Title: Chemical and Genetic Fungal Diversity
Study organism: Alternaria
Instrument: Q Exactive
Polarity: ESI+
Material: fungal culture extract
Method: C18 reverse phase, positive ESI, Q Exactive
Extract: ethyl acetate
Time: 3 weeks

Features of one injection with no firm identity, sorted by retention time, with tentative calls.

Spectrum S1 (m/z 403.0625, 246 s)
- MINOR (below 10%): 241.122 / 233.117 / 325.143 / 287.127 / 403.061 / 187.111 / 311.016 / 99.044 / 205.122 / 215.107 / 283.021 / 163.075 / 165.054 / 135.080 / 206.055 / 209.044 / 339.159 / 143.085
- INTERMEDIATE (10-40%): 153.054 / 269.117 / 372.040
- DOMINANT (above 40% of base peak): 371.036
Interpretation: Mass differences fit CH4O to 371.036. Fragments with one fitting formula: 153.054 C8H9O3+.

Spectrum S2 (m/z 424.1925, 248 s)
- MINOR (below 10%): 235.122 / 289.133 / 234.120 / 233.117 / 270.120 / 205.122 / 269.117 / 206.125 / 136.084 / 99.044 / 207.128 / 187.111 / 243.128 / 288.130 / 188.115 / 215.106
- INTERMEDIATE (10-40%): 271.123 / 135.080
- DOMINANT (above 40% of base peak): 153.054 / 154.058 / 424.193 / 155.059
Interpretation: Fragments with one fitting formula: 153.054 C8H9O3+, 135.080 C9H11O+, 99.044 C5H7O2+.

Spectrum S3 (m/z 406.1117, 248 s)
- MINOR (below 10%): 357.060 [C18H13O8+] / 371.075 [C19H15O8+] / 166.060 / 167.034 [C8H7O4+] / 72.081 [C4H10N+] / 196.068 / 149.023 [C8H5O3+] / 207.028 [C10H7O5+] / 221.044 [C11H9O5+] / 180.041 / 177.088
- INTERMEDIATE (10-40%): 193.049 [C10H9O4+] / 389.086 [C19H17O9+] / 195.029 [C9H7O5+] / 194.057 [C10H10O4+•] / 179.034 [C9H7O4+] / 329.065 [C17H13O7+] / 153.054 [C8H9O3+] / 163.039 [C9H7O3+]
- DOMINANT (above 40% of base peak): 195.065 [C10H11O4+] / 165.054 [C9H9O3+] / 197.044 [C9H9O5+]
Interpretation: Best ion formula, uncertain: C19H20NO9+.

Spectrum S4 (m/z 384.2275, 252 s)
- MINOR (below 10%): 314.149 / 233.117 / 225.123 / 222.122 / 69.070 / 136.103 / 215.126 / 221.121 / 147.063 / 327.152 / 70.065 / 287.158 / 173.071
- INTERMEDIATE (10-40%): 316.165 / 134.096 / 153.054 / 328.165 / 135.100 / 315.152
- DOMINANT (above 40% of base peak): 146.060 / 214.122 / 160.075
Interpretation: Mass differences fit C4H8 to 328.165, C5H8 to 316.165. Tentative formulas, best first: C22H30N3O3+, score 0.76. If right, neutral C22H29N3O3, [M+H]+. If C22H30N3O3+: fragments: 328.165 C18H22N3O3+, 316.165 C17H22N3O3+, 314.149 C17H20N3O3+, 233.117 C14H17O3+, 225.123 C11H17N2O3+, 222.122 C11H16N3O2+, 214.122 C14H16NO+, 173.071 C10H9N2O+, 160.075 C10H10NO+, 153.054 C8H9O3+, 146.060 C9H8NO+, 134.096 C9H12N+, 70.065 C4H8N+, 69.070 C5H9+.

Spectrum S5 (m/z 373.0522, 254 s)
- MINOR (below 10%): 299.052 [C14H12NaO6+] / 203.106 / 313.032 [C14H10NaO7+] / 356.045 / 116.107 / 296.028 / 231.101 / 154.058 / 257.116 / 205.086 / 165.055 / 341.102 / 105.070 / 328.050 / 202.122 / 220.141 / 268.034 / 99.044
- INTERMEDIATE (10-40%): 153.054 [C8H9O3+] / 327.047 [C15H12NaO7+]
- DOMINANT (above 40% of base peak): 373.052 [C16H14NaO9+ (precursor)] / 355.042 [C16H12NaO8+]
Interpretation: Ion C16H14NaO9+, likely [M+Na]+ of C16H14O9; structure open.

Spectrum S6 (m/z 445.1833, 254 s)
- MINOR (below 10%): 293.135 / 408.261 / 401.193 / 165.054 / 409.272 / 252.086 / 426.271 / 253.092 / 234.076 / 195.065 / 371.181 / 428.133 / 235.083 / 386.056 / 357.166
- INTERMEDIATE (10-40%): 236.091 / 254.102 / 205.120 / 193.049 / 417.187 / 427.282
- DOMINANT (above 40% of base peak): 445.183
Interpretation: Best ion formula, uncertain: C24H29O8+. This scan alone may not settle the call.

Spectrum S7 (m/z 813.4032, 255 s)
- MINOR (below 10%): 273.148 [C17H21O3+] / 219.138 [C14H19O2+] / 389.195 [C22H29O6+] / 255.137 [C17H19O2+] / 421.185 [C22H29O8+] / 353.174 / 371.185 / 291.158 / 237.148 / 154.058 / 201.127 / 141.054 / 149.096 / 205.086 / 245.153 / 271.133 / 261.112 / 203.106 / 191.143
- INTERMEDIATE (10-40%): 408.209
- DOMINANT (above 40% of base peak): 407.206 [C22H31O7+] / 153.054 [C8H9O3+]
Interpretation: Best ion formula, uncertain: C44H61O14+.

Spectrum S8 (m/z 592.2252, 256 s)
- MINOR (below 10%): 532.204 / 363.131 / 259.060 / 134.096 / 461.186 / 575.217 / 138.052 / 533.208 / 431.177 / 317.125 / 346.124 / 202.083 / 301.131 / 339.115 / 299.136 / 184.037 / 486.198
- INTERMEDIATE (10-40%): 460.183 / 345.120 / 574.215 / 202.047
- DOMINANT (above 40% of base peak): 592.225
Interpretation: Mass differences fit H2O to 574.215, C2H4O2 to 532.204, C5H8O4 to 460.183. Fragments with one fitting formula: 134.096 C9H12N+.

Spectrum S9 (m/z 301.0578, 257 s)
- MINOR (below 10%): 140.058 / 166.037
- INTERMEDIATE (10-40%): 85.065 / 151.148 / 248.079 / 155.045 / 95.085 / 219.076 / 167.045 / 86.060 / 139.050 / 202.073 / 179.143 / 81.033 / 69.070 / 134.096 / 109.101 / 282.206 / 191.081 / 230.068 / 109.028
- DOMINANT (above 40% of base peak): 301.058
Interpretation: Fragments with one fitting formula: 155.045 C6H7N2O3+, 139.050 C6H7N2O2+, 134.096 C9H12N+, 109.101 C8H13+, 109.028 C6H5O2+, 95.085 C7H11+, 86.060 C4H8NO+, 85.065 C5H9O+, 81.033 C5H5O+, 69.070 C5H9+.

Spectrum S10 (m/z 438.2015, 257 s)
- MINOR (below 10%): 162.055 [C9H8NO2+] / 135.100 / 105.033 [C7H5O+] / 275.128 / 151.039 / 352.165 / 168.073 / 134.060 / 69.070 / 187.112 / 324.141 / 349.085 / 99.044 / 233.117 / 163.075 / 277.158 / 180.063
- INTERMEDIATE (10-40%): 167.070 [C9H11O3+] / 184.076 [C12H10NO+] / 323.138 [C19H19N2O3+] / 153.054 [C8H9O3+]
- DOMINANT (above 40% of base peak): 134.096 [C9H12N+]
Interpretation: Ion C24H28N3O5+, likely [M+H]+ of C24H27N3O5; structure open.

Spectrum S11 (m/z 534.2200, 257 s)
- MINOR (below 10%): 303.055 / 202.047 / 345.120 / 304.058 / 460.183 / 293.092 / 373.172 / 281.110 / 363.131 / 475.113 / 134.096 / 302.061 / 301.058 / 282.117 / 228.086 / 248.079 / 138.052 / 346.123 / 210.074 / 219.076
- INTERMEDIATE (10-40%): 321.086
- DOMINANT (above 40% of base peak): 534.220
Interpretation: Fragments with one fitting formula: 134.096 C9H12N+.

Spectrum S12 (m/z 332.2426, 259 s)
- INTERMEDIATE (10-40%): 95.085 [C7H11+] / 201.164 [C15H21+] / 109.101 [C8H13+] / 135.080 [C9H11O+] / 314.232 [C17H32NO4+] / 107.085 [C8H11+] / 215.179 [C16H23+] / 279.192 / 161.132 [C12H17+] / 225.163 / 137.096 [C9H13O+] / 219.174 [C15H23O+] / 315.214 / 119.085 [C9H11+] / 177.127 [C12H17O+] / 149.096 [C10H13O+] / 159.117 [C12H15+]
- DOMINANT (above 40% of base peak): 277.070 / 261.184 [C17H25O2+] / 278.211 [C17H28NO2+] / 296.222 [C17H30NO3+] / 243.174 [C17H23O+]
Interpretation: Ion C17H34NO5+, likely [M+H]+ of C17H33NO5; structure open.

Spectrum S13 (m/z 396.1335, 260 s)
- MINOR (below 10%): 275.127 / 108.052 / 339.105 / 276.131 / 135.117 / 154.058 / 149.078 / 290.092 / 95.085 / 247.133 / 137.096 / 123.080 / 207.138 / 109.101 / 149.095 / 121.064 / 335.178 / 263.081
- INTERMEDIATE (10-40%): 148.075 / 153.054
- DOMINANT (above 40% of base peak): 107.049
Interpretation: Fragments with one fitting formula: 153.054 C8H9O3+, 107.049 C7H7O+.

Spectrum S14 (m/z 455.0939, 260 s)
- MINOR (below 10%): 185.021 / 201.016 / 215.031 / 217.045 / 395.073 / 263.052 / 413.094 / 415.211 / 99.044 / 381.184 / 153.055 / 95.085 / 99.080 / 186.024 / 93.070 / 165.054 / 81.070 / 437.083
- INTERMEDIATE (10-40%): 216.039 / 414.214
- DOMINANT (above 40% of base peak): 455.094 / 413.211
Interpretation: Best ion formula, uncertain: C21H20NaO10+.

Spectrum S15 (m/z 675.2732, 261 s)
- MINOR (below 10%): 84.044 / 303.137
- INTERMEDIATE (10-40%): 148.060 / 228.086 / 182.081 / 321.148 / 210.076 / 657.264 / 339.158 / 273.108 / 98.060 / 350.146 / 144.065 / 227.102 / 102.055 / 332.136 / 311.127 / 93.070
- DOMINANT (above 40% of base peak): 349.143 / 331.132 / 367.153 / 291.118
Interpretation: Mass differences fit H2O to 657.264. Fragments with one fitting formula: 148.060 C5H10NO4+, 144.065 C6H10NO3+, 102.055 C4H8NO2+, 98.060 C5H8NO+, 93.070 C7H9+, 84.044 C4H6NO+. Tentative formulas, best first: C33H43N2O13+, score 0.10.

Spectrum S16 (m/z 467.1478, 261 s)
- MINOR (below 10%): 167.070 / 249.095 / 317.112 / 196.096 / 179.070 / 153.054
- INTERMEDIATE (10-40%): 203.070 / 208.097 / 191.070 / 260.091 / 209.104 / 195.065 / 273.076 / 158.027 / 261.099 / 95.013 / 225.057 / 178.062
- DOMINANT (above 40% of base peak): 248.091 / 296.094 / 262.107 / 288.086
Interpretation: Fragments with one fitting formula: 167.070 C9H11O3+, 153.054 C8H9O3+, 95.013 C5H3O2+. Tentative formulas, best first: C21H27N2O8S+, score 0.33.

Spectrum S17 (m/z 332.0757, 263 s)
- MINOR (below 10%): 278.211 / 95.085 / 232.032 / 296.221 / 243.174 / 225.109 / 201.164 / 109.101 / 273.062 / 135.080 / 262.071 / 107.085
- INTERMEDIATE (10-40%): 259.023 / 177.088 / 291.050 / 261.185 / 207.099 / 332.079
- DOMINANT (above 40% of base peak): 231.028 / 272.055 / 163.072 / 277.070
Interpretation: Mass differences fit C2H4O2 to 272.055. Fragments with one fitting formula: 109.101 C8H13+, 95.085 C7H11+.

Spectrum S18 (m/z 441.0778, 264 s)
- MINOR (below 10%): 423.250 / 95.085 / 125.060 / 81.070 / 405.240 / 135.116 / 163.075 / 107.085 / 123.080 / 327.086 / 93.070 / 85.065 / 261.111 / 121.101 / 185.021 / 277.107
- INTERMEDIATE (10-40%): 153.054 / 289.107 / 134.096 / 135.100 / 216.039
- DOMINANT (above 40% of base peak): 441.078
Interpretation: Fragments with one fitting formula: 153.054 C8H9O3+, 135.116 C10H15+, 134.096 C9H12N+, 125.060 C7H9O2+, 123.080 C8H11O+, 121.101 C9H13+, 107.085 C8H11+, 95.085 C7H11+, 93.070 C7H9+, 85.065 C5H9O+, 81.070 C6H9+.

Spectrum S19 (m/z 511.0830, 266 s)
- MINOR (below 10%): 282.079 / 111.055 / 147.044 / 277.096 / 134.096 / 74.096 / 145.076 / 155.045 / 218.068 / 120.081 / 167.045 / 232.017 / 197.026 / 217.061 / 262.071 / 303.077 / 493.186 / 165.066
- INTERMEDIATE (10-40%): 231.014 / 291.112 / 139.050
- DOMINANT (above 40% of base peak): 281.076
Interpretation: Tentative formulas, best first: C21H23N2O9S2+, score 0.59. If right, neutral C21H22N2O9S2, [M+H]+. If C21H23N2O9S2+: fragments: 291.112 C18H15N2O2+, 139.050 C6H7N2O2+, 111.055 C5H7N2O+.

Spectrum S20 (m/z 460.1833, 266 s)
- MINOR (below 10%): 138.052 [C5H7F3N+] / 346.123 / 184.037 [C9H5F3N+] / 156.078 [C3H11FN3O3+] / 364.134 / 203.051 / 202.084 [C10H11F3N+] / 301.130 / 432.188 / 299.135 / 303.109 / 135.100 / 317.126 / 416.193 / 162.055 / 215.078 / 281.125
- INTERMEDIATE (10-40%): 345.120 / 363.131 / 134.096 [C9H12N+]
- DOMINANT (above 40% of base peak): 460.183 [C24H25F3N3O3+ (precursor)] / 202.047 [C9H7F3NO+]
Interpretation: Best ion formula, uncertain: C24H25F3N3O3+.

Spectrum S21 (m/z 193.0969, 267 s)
- MINOR (below 10%): 193.098 [C10H13N2O2+ (precursor)] / 133.101 / 175.075 / 105.070 [C8H9+] / 119.068 / 175.111 / 164.070 [C9H10NO2+] / 119.085 [C9H11+] / 151.074 [C9H11O2+] / 110.060 / 175.058 / 147.080 / 133.065 / 135.044 / 93.070 / 146.060 / 153.054
- INTERMEDIATE (10-40%): 91.054 [C7H7+] / 174.055 / 165.054 / 147.117
- DOMINANT (above 40% of base peak): 118.065 [C8H8N+]
Interpretation: Ion C10H13N2O2+, likely [M+H]+ of C10H12N2O2; structure open.

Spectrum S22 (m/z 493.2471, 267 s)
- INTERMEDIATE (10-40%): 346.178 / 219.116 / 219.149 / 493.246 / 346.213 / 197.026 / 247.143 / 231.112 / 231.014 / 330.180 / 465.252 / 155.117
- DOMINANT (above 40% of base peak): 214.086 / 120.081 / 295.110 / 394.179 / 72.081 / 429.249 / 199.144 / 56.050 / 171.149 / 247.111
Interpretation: Mass differences fit CO to 465.252. Fragments with one fitting formula: 171.149 C9H19N2O+, 155.117 C8H15N2O+, 120.081 C8H10N+, 72.081 C4H10N+, 56.050 C3H6N+. Commonly read as 120.081 (phenylalanine immonium), though other structures fit. Tentative formulas, best first: C24H37N4O5S+, score 0.33.
